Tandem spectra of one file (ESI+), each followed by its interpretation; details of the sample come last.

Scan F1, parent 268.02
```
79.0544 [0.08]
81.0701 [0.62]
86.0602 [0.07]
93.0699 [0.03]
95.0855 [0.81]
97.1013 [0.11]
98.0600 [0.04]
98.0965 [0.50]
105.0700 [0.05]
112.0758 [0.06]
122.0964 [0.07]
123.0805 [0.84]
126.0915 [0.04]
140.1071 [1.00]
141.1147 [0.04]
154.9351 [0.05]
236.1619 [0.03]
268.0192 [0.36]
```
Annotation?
Small ions: 112.0758 C6H10NO+, 86.0602 C4H8NO+. Retention 7.7 min.

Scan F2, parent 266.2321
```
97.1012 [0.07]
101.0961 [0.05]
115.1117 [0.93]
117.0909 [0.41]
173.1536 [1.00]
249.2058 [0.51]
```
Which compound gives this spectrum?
Unknown. Retention 8.1 min.

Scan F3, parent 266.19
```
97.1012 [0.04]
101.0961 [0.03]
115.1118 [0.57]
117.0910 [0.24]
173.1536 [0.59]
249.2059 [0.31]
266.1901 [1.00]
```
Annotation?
Small ions: 117.0910 C6H13O2+, 115.1118 C7H15O+. Retention 8.1 min.

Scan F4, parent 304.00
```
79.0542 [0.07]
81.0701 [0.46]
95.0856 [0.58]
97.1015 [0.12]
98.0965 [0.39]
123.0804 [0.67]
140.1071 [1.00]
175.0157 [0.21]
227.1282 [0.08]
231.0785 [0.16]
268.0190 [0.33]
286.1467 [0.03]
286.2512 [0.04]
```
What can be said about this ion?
Small ions: 98.0965 C6H12N+, 97.1015 C7H13+, 95.0856 C7H11+, 81.0701 C6H9+, 79.0542 C6H7+. Retention 7.7 min.

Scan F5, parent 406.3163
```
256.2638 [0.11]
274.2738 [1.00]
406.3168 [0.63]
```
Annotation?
Not annotated. Retention 8.0 min.

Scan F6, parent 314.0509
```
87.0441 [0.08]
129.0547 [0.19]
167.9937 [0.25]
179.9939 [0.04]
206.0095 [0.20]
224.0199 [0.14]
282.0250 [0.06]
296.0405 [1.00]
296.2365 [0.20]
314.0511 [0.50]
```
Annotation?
Small ions: 129.0547 C6H9O3+, 87.0441 C4H7O2+. Retention 8.0 min.

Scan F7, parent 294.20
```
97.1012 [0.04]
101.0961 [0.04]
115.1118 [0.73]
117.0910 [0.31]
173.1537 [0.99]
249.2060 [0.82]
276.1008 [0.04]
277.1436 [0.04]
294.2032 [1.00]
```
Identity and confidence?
No confident match or formula. Retention 8.0 min.

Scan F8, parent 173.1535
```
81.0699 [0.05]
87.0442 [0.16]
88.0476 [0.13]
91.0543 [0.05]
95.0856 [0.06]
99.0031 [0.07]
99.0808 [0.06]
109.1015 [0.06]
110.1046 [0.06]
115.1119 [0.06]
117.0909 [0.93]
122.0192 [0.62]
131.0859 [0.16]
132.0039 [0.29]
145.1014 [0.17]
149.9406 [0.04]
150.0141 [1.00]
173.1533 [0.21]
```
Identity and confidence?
Small ions: 115.1119 C7H15O+, 99.0808 C6H11O+, 87.0442 C4H7O2+. Retention 8.1 min.

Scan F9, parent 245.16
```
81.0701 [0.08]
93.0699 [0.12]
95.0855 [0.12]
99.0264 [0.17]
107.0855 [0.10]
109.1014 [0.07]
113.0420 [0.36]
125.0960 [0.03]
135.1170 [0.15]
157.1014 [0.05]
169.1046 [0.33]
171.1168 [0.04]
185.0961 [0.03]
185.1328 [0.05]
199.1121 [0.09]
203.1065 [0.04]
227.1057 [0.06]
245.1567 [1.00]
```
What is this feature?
Unassigned. Retention 7.8 min.

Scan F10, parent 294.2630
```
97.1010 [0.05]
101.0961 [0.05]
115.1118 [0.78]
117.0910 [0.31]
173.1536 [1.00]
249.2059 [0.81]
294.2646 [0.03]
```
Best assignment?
No confident match or formula. Retention 8.1 min.

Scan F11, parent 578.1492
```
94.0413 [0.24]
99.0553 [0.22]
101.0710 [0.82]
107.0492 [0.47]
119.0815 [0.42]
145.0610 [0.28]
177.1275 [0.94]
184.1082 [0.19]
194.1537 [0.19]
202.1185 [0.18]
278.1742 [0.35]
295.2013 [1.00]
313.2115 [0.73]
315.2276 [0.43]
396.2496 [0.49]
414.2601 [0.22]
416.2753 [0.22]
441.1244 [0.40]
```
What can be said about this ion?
Small ions: 145.0610 C5H9N2O3+, 119.0815 C4H11N2O2+, 107.0492 C7H7O+, 101.0710 C4H9N2O+, 99.0553 C4H7N2O+. Retention 7.9 min.

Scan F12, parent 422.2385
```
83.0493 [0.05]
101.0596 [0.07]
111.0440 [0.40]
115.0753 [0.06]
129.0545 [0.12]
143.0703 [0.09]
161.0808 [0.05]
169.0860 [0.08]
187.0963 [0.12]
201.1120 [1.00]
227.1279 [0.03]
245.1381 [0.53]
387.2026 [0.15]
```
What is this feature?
Small ions: 143.0703 C7H11O3+, 115.0753 C6H11O2+, 111.0440 C6H7O2+, 83.0493 C5H7O+. Retention 8.1 min.

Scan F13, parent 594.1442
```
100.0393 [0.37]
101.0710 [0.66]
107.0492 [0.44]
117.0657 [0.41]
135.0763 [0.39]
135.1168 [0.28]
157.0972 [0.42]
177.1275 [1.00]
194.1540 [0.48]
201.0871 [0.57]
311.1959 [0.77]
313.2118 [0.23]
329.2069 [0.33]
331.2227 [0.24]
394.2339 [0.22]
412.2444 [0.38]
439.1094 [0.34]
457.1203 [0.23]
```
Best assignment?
Small ions: 157.0972 C7H13N2O2+, 135.1168 C10H15+, 117.0657 C4H9N2O2+, 107.0492 C7H7O+, 101.0710 C4H9N2O+, 100.0393 C4H6NO2+. Retention 7.7 min.

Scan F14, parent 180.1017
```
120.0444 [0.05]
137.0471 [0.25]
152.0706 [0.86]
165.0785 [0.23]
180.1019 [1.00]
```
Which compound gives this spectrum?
Small ions: 152.0706 C8H10NO2+. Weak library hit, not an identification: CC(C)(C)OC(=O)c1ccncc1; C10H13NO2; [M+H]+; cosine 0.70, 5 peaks. Retention 8.1 min.

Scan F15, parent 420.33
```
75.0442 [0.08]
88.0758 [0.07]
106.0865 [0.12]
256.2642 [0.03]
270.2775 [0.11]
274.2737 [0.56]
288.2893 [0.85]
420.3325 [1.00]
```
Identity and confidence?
Small ions: 106.0865 C4H12NO2+, 88.0758 C4H10NO+, 75.0442 C3H7O2+. Retention 8.2 min.

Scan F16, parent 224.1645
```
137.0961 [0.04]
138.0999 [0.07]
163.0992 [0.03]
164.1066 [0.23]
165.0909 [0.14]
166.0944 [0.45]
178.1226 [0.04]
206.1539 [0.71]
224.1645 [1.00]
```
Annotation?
Small ions: 137.0961 C9H13O+. Retention 8.1 min.

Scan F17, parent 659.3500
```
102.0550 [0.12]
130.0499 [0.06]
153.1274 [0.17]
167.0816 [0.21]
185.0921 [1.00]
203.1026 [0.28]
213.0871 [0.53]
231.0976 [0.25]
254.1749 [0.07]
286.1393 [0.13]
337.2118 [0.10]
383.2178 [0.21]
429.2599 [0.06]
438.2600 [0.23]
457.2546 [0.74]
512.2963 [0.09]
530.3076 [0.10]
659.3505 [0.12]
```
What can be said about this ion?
Small ions: 167.0816 C8H11N2O2+, 153.1274 C10H17O+, 130.0499 C5H8NO3+, 102.0550 C4H8NO2+. Retention 7.9 min.

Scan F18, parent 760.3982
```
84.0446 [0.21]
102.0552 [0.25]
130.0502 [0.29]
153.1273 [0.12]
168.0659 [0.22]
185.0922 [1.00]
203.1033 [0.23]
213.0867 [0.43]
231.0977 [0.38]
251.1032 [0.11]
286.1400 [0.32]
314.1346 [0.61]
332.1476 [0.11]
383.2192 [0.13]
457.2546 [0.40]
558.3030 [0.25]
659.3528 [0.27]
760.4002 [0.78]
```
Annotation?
Small ions: 168.0659 C8H10NO3+, 130.0502 C5H8NO3+, 102.0552 C4H8NO2+, 84.0446 C4H6NO+. Possible markers: 84.0446 (glutamate or glutamine fragment). Retention 7.7 min.

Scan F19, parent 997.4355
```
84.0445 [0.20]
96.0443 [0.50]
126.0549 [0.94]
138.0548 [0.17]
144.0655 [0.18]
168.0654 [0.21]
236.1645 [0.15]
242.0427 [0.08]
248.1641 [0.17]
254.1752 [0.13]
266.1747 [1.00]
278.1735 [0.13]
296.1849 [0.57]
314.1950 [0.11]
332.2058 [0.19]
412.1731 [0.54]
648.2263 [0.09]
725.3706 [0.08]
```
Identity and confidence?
Small ions: 144.0655 C6H10NO3+, 126.0549 C6H8NO2+, 84.0445 C4H6NO+. Possible markers: 84.0445 (glutamate or glutamine fragment). Retention 8.1 min.

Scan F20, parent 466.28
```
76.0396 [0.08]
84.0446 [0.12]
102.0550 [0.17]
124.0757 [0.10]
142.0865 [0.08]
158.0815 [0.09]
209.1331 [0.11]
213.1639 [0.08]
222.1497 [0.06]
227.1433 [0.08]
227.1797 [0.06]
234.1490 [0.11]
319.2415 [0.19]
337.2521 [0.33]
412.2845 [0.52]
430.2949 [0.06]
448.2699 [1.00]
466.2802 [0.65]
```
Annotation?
Small ions: 158.0815 C7H12NO3+, 142.0865 C7H12NO2+, 124.0757 C7H10NO+, 102.0550 C4H8NO2+, 84.0446 C4H6NO+, 76.0396 C2H6NO2+. Retention 7.8 min.

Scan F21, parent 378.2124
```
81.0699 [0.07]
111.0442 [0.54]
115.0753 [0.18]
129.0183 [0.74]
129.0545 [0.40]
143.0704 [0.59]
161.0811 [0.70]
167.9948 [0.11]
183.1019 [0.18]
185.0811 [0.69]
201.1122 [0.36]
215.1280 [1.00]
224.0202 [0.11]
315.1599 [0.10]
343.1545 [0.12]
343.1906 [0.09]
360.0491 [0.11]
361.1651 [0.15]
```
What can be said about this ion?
Small ions: 143.0704 C7H11O3+, 115.0753 C6H11O2+, 111.0442 C6H7O2+, 81.0699 C6H9+. Retention 8.0 min.

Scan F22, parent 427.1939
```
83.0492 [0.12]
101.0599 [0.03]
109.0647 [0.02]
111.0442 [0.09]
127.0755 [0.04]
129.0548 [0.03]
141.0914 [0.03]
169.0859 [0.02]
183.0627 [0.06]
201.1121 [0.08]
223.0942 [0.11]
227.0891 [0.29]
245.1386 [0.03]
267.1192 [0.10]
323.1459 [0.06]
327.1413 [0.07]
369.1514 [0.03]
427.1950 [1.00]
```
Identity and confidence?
Small ions: 141.0914 C8H13O2+, 129.0548 C6H9O3+, 127.0755 C7H11O2+, 111.0442 C6H7O2+, 101.0599 C5H9O2+, 83.0492 C5H7O+. Retention 8.2 min.

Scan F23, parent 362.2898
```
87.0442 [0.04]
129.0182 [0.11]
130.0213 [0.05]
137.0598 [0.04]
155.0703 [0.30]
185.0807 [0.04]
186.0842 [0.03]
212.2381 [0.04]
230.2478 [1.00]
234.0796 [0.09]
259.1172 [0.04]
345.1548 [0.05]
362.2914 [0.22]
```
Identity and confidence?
Small ions: 155.0703 C8H11O3+. Retention 8.1 min.

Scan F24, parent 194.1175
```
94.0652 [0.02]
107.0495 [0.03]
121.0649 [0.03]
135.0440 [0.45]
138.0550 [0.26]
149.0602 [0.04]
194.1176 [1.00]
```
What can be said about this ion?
Small ions: 138.0550 C7H8NO2+, 121.0649 C8H9O+, 107.0495 C7H7O+, 94.0652 C6H8N+. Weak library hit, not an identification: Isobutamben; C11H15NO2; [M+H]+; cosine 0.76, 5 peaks. Retention 7.7 min.

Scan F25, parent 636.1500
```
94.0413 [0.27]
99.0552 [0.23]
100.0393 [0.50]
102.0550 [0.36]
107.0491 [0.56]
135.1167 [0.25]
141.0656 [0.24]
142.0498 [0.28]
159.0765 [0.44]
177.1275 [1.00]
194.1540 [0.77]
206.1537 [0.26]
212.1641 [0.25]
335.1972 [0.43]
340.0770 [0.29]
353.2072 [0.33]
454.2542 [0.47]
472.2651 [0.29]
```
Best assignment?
Small ions: 159.0765 C6H11N2O3+, 142.0498 C6H8NO3+, 141.0656 C6H9N2O2+, 135.1167 C10H15+, 102.0550 C4H8NO2+, 100.0393 C4H6NO2+, 99.0552 C4H7N2O+. Retention 8.0 min.

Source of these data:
Source given for the study: environmental samples
Acquired on: Q Exactive
Preparation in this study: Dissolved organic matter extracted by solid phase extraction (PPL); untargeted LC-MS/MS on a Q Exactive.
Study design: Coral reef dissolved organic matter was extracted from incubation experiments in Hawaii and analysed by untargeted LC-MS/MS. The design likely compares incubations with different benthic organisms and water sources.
Setting: coral reef incubation experiment
Extract: solid phase extraction PPL
Material: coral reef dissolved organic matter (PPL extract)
Dataset: Coral reef DOM - REACTOME Hawaii 2017
